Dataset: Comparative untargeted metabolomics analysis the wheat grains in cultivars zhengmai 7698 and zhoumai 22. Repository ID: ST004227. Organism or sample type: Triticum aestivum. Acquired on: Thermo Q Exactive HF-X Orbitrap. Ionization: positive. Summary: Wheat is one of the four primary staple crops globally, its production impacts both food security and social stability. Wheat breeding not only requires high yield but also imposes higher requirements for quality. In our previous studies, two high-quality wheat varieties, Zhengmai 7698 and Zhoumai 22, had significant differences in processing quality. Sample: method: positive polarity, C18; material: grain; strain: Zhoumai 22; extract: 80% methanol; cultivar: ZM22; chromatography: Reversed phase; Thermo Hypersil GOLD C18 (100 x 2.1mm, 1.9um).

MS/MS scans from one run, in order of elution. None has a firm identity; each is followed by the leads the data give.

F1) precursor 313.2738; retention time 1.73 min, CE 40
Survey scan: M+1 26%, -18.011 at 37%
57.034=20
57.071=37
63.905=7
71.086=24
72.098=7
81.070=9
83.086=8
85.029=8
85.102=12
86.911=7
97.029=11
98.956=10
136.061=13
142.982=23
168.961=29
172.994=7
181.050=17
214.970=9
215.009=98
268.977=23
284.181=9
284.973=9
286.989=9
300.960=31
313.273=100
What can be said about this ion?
Composition C19H37O3+; not identified further. This scan alone may not settle the call. Some main peaks are unassigned, so the spectrum may be mixed.

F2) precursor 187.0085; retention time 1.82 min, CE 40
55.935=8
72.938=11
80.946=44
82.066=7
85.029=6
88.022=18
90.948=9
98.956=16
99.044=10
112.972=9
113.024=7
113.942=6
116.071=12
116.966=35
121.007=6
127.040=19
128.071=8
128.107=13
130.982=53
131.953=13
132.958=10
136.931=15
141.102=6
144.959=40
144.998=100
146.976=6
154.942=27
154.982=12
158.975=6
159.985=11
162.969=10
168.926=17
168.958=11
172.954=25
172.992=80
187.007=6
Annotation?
Neutral losses: C2H2O to 144.998. Fragments with one fitting formula: 127.040 C6H7O3+. The spectrum may be mixed.

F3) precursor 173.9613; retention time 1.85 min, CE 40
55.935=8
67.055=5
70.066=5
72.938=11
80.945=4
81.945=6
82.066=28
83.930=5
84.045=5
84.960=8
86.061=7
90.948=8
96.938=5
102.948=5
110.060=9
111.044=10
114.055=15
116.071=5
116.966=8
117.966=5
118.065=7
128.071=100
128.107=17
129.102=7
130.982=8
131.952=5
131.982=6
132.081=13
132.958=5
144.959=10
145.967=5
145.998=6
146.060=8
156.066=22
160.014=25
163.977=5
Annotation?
No annotation. The spectrum may be mixed.

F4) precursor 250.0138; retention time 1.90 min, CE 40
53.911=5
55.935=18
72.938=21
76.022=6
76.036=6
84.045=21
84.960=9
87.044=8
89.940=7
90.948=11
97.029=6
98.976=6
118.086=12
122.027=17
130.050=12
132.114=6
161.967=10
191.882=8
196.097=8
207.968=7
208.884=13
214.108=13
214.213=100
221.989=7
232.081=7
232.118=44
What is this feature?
Tentative composition C9H9NNaO4S+. This ion alone may not settle the call. Some main peaks are unassigned, so the spectrum may be mixed. The spectrum may be mixed.

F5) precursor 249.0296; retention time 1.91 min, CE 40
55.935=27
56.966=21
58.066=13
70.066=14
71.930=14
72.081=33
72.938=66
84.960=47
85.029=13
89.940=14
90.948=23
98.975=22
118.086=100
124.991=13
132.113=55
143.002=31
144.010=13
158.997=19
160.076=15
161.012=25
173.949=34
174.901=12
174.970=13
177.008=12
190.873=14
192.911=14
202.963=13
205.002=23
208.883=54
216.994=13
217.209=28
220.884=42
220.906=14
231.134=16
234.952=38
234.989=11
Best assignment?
Fragments with one fitting formula: 85.029 C4H5O2+, 70.066 C4H8N+, 58.066 C3H8N+. The spectrum may be mixed.

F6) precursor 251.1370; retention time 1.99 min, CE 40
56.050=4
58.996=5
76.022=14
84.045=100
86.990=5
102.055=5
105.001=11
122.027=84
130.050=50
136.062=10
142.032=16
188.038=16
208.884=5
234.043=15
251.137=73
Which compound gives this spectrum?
Composition C11H20N2NaO3+; not identified further. This ion alone may not settle the call. The spectrum may be mixed.

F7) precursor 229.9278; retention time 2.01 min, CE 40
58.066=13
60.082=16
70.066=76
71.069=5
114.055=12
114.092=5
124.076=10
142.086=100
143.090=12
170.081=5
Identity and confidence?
No confident match or formula. The spectrum may be mixed.

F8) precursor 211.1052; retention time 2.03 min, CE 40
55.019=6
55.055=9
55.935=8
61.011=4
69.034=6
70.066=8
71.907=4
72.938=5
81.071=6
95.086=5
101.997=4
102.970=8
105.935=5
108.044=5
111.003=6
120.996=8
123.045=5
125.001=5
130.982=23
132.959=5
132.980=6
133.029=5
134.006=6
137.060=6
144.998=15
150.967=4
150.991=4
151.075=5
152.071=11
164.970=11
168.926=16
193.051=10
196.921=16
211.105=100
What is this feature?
Fragments with one fitting formula: 81.071 C6H9+, 70.066 C4H8N+, 69.034 C4H5O+, 55.055 C4H7+, 55.019 C3H3O+. The spectrum may be mixed.

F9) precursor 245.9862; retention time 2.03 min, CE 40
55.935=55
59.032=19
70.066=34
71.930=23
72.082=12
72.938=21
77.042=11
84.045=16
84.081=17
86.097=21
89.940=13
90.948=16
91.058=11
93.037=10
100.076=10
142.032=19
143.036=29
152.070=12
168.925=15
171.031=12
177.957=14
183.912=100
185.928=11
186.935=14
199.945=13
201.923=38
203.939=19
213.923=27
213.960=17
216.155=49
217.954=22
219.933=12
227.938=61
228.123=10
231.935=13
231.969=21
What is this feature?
Reads as inorganic or metal-containing ion. The spectrum may be mixed.

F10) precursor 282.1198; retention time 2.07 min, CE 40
55.055=6 <C4H7+>
57.071=10 <C4H9+>
69.071=12 <C5H9+>
71.086=4 <C5H11+>
81.070=4 <C6H9+>
83.086=10 <C6H11+>
95.086=6 <C7H11+>
97.102=9 <C7H13+>
100.076=4 <C5H10NO+>
111.117=5 <C8H15+>
114.091=4 <C6H12NO+>
150.078=100 <C6H8N5+>
216.910=9
218.066=4
247.242=8
253.881=4
265.252=7
282.120=14 <C11H16N5O4+ (precursor)>
Which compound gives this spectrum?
Tentative composition C11H16N5O4+. The spectrum may be mixed.

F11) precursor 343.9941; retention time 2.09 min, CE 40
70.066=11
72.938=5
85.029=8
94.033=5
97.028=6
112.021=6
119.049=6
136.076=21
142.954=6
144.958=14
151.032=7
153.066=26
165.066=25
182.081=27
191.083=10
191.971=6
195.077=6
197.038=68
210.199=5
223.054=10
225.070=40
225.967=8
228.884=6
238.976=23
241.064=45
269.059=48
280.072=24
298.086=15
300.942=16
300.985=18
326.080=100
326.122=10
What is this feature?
Fragments with one fitting formula: 97.028 C5H5O2+, 85.029 C4H5O2+, 70.066 C4H8N+. The spectrum may be mixed.

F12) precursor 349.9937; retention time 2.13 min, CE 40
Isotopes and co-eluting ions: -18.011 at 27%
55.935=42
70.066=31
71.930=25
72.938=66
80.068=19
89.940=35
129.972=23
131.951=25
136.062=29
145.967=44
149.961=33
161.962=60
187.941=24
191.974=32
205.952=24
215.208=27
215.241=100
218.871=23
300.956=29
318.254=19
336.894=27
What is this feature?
Reads as inorganic or metal-containing ion.

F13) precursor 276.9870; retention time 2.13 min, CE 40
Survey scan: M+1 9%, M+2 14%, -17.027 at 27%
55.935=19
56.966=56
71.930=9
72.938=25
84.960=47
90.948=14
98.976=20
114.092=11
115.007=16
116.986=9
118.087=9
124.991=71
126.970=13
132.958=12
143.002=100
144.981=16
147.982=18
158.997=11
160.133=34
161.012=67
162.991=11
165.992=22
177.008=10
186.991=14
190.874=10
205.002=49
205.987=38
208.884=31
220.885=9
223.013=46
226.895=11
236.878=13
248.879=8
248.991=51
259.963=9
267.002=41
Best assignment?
Probably not a sample metabolite as such: calcium adduct ion, CaC7H9O9+.

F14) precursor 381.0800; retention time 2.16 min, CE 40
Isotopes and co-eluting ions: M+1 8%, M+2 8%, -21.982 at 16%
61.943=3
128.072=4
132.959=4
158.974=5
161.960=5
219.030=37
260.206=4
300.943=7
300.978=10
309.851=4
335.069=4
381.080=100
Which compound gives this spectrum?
Reads as inorganic or metal-containing ion. This scan alone may not settle the call.

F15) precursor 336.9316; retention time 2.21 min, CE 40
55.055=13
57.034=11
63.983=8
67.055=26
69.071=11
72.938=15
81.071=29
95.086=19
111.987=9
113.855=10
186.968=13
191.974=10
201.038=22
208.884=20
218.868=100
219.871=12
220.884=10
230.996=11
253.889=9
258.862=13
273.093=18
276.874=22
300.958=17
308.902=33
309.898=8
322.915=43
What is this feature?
Reads as inorganic or metal-containing ion. The spectrum may be mixed.

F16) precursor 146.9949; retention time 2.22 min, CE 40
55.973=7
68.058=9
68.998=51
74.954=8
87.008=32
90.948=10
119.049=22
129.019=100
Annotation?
No annotation. The spectrum may be mixed.
